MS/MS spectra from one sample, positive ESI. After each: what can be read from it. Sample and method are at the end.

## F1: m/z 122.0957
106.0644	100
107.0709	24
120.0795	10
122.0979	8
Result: Tentatively N,N-Dimethylaniline, CN(C)c1ccccc1 (C8H11N, [M+H]+). Class: Pyridines and derivatives. Elutes at 1519 s.
Ranked candidates for C8H11N [M+H]+: 0.58 N,N-Dimethylaniline, CN(C)c1ccccc1; 0.05 2,4,6-Trimethylpyridine, Cc1cc(C)nc(C)c1; 0.37 none of these
Peaks: m/z 106.0644 C7H8N+

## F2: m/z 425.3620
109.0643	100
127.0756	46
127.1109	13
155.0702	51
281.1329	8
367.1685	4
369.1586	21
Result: Likely DINCH, CC(C)CCCCCCOC(=O)C1CCCCC1C(=O)OCCCCCCC(C)C or a close isomer (C26H48O4, [M+H]+). Elutes at 1520 s.
Ranked candidates for C26H48O4 [M+H]+: 0.38 DINCH, CC(C)CCCCCCOC(=O)C1CCCCC1C(=O)OCCCCCCC(C)C; 0.03 bis(2,6-dimethylheptyl) cyclohexane-1,2-dicarboxylate, CC(C)CCCC(C)COC(=O)C1CCCCC1C(=O)OCC(C)CCCC(C)C; 0.59 none of these
Peaks: m/z 109.0643 C7H9O+; m/z 127.0756 C7H11O2+; m/z 127.1109 C8H15O+; m/z 155.0702 C8H11O3+

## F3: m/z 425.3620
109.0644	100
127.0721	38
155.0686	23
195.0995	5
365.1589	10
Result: Tentative composition C26H49O4+. This scan alone may not settle the call. Elutes at 1521 s.
Ranked candidates for C26H48O4 [M+H]+: 0.30 DINCH, CC(C)CCCCCCOC(=O)C1CCCCC1C(=O)OCCCCCCC(C)C; 0.70 none of these
Peaks: m/z 109.0644 C7H9O+

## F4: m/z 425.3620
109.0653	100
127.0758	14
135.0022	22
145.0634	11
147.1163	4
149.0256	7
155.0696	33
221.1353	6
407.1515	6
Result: Likely DINCH, CC(C)CCCCCCOC(=O)C1CCCCC1C(=O)OCCCCCCC(C)C or a close isomer (C26H48O4, [M+H]+). Elutes at 1530 s.
Ranked candidates for C26H48O4 [M+H]+: 0.37 DINCH, CC(C)CCCCCCOC(=O)C1CCCCC1C(=O)OCCCCCCC(C)C; 0.03 bis(2,6-dimethylheptyl) cyclohexane-1,2-dicarboxylate, CC(C)CCCC(C)COC(=O)C1CCCCC1C(=O)OCC(C)CCCC(C)C; 0.60 none of these
Peaks: m/z 109.0653 C7H9O+; m/z 127.0758 C7H11O2+; m/z 145.0634 C10H9O+; m/z 147.1163 C11H15+; m/z 155.0696 C8H11O3+

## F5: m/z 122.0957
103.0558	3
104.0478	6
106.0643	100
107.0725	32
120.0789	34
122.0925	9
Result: Tentatively N,N-Dimethylaniline, CN(C)c1ccccc1 (C8H11N, [M+H]+). Elutes at 1530 s.
Ranked candidates for C8H11N [M+H]+: 0.58 N,N-Dimethylaniline, CN(C)c1ccccc1; 0.05 2,4,6-Trimethylpyridine, Cc1cc(C)nc(C)c1; 0.37 none of these
Peaks: m/z 106.0643 C7H8N+; m/z 107.0725 C7H9N+•

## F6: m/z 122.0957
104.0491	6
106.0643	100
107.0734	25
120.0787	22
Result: Tentatively N,N-Dimethylaniline, CN(C)c1ccccc1 (C8H11N, [M+H]+). Elutes at 1532 s.
Ranked candidates for C8H11N [M+H]+: 0.58 N,N-Dimethylaniline, CN(C)c1ccccc1; 0.05 2,4,6-Trimethylpyridine, Cc1cc(C)nc(C)c1; 0.37 none of these
Peaks: m/z 106.0643 C7H8N+; m/z 107.0734 C7H9N+•

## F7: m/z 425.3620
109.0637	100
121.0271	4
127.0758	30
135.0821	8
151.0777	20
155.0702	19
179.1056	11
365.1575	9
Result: Likely DINCH, CC(C)CCCCCCOC(=O)C1CCCCC1C(=O)OCCCCCCC(C)C or a close isomer (C26H48O4, [M+H]+). Elutes at 1539 s.
Ranked candidates for C26H48O4 [M+H]+: 0.38 DINCH, CC(C)CCCCCCOC(=O)C1CCCCC1C(=O)OCCCCCCC(C)C; 0.03 bis(2,6-dimethylheptyl) cyclohexane-1,2-dicarboxylate, CC(C)CCCC(C)COC(=O)C1CCCCC1C(=O)OCC(C)CCCC(C)C; 0.59 none of these
Peaks: m/z 109.0637 C7H9O+; m/z 121.0271 C7H5O2+; m/z 127.0758 C7H11O2+; m/z 155.0702 C8H11O3+; m/z 179.1056 C11H15O2+

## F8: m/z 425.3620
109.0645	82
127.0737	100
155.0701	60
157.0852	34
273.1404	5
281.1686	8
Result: Ion formula C26H49O4+; adduct and structure open. Elutes at 1541 s.
Peaks: m/z 109.0645 C7H9O+; m/z 155.0701 C8H11O3+; m/z 157.0852 C8H13O3+

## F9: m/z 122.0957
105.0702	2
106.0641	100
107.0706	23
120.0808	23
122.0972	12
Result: Tentatively N,N-Dimethylaniline, CN(C)c1ccccc1 (C8H11N, [M+H]+). Elutes at 1541 s.
Ranked candidates for C8H11N [M+H]+: 0.58 N,N-Dimethylaniline, CN(C)c1ccccc1; 0.05 2,4,6-Trimethylpyridine, Cc1cc(C)nc(C)c1; 0.37 none of these
Peaks: m/z 106.0641 C7H8N+; m/z 122.0972 C8H12N+ (precursor)

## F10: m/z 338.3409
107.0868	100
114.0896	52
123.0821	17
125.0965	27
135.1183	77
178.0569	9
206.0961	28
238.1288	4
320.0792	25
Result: Tentative composition C22H44NO+. Elutes at 1542 s.

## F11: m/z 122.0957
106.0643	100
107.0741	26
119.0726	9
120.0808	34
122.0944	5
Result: Tentatively N,N-Dimethylaniline, CN(C)c1ccccc1 (C8H11N, [M+H]+). Elutes at 1546 s.
Ranked candidates for C8H11N [M+H]+: 0.58 N,N-Dimethylaniline, CN(C)c1ccccc1; 0.05 2,4,6-Trimethylpyridine, Cc1cc(C)nc(C)c1; 0.37 none of these
Peaks: m/z 106.0643 C7H8N+

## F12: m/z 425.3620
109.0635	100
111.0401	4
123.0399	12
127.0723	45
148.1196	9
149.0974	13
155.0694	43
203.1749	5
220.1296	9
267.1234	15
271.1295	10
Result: Tentatively DINCH, CC(C)CCCCCCOC(=O)C1CCCCC1C(=O)OCCCCCCC(C)C or a related isomer (C26H48O4, [M+H]+). This scan alone may not settle the call. Elutes at 1559 s.
Ranked candidates for C26H48O4 [M+H]+: 0.28 DINCH, CC(C)CCCCCCOC(=O)C1CCCCC1C(=O)OCCCCCCC(C)C; 0.11 dinonyl cyclohexane-1,2-dicarboxylate, CCCCCCCCCOC(=O)C1CCCCC1C(=O)OCCCCCCCCC; 0.05 bis(2,6-dimethylheptyl) cyclohexane-1,4-dicarboxylate, CC(C)CCCC(C)COC(=O)C1CCC(C(=O)OCC(C)CCCC(C)C)CC1; 0.04 dinonyl cyclohexane-1,4-dicarboxylate, CCCCCCCCCOC(=O)C1CCC(C(=O)OCCCCCCCCC)CC1; 0.03 bis(7-methyloctyl) cyclohexane-1,3-dicarboxylate, CC(C)CCCCCCOC(=O)C1CCCC(C(=O)OCCCCCCC(C)C)C1; 0.49 none of these
Peaks: m/z 109.0635 C7H9O+; m/z 155.0694 C8H11O3+

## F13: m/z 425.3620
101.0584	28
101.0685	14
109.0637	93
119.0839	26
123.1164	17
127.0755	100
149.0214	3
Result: Tentatively DINCH, CC(C)CCCCCCOC(=O)C1CCCCC1C(=O)OCCCCCCC(C)C or a related isomer (C26H48O4, [M+H]+). Elutes at 1561 s.
Ranked candidates for C26H48O4 [M+H]+: 0.15 DINCH, CC(C)CCCCCCOC(=O)C1CCCCC1C(=O)OCCCCCCC(C)C; 0.13 dinonyl cyclohexane-1,2-dicarboxylate, CCCCCCCCCOC(=O)C1CCCCC1C(=O)OCCCCCCCCC; 0.05 bis(2,6-dimethylheptyl) cyclohexane-1,4-dicarboxylate, CC(C)CCCC(C)COC(=O)C1CCC(C(=O)OCC(C)CCCC(C)C)CC1; 0.05 dinonyl cyclohexane-1,4-dicarboxylate, CCCCCCCCCOC(=O)C1CCC(C(=O)OCCCCCCCCC)CC1; 0.04 bis(7-methyloctyl) cyclohexane-1,3-dicarboxylate, CC(C)CCCCCCOC(=O)C1CCCC(C(=O)OCCCCCCC(C)C)C1; 0.58 none of these
Peaks: m/z 101.0584 C5H9O2+; m/z 109.0637 C7H9O+; m/z 123.1164 C9H15+; m/z 127.0755 C7H11O2+

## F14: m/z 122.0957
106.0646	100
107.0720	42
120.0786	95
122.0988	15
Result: Tentatively N,N-Dimethylaniline, CN(C)c1ccccc1 (C8H11N, [M+H]+). Elutes at 1564 s.
Ranked candidates for C8H11N [M+H]+: 0.58 N,N-Dimethylaniline, CN(C)c1ccccc1; 0.05 2,4,6-Trimethylpyridine, Cc1cc(C)nc(C)c1; 0.37 none of these
Peaks: m/z 106.0646 C7H8N+; m/z 107.0720 C7H9N+•

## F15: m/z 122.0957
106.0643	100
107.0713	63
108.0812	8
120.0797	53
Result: Tentatively N,N-Dimethylaniline, CN(C)c1ccccc1 (C8H11N, [M+H]+). Elutes at 1565 s.

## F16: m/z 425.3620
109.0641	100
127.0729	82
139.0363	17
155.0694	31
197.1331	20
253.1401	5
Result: Tentatively DINCH, CC(C)CCCCCCOC(=O)C1CCCCC1C(=O)OCCCCCCC(C)C or a related isomer (C26H48O4, [M+H]+). This scan alone may not settle the call. Elutes at 1566 s.
Ranked candidates for C26H48O4 [M+H]+: 0.28 DINCH, CC(C)CCCCCCOC(=O)C1CCCCC1C(=O)OCCCCCCC(C)C; 0.11 dinonyl cyclohexane-1,2-dicarboxylate, CCCCCCCCCOC(=O)C1CCCCC1C(=O)OCCCCCCCCC; 0.05 bis(2,6-dimethylheptyl) cyclohexane-1,4-dicarboxylate, CC(C)CCCC(C)COC(=O)C1CCC(C(=O)OCC(C)CCCC(C)C)CC1; 0.04 dinonyl cyclohexane-1,4-dicarboxylate, CCCCCCCCCOC(=O)C1CCC(C(=O)OCCCCCCCCC)CC1; 0.03 bis(7-methyloctyl) cyclohexane-1,3-dicarboxylate, CC(C)CCCCCCOC(=O)C1CCCC(C(=O)OCCCCCCC(C)C)C1; 0.49 none of these
Peaks: m/z 109.0641 C7H9O+; m/z 155.0694 C8H11O3+

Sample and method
Sample origin: Oldenlandia diffusa
Acquired on: 6545 Q-TOF LC/MS
Study design: Herbal medicine extract of Oldenlandia diffusa (BHSSC) was prepared with 50% ethanol and profiled by LC-Q-TOF in positive ion mode. Five replicate data-dependent acquisition runs are provided with no comparison groups.
Preparation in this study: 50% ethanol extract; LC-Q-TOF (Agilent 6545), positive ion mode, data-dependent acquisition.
Extract: 50% ethanol
Material: herbal medicine (traditional Chinese medicine) extract
Title: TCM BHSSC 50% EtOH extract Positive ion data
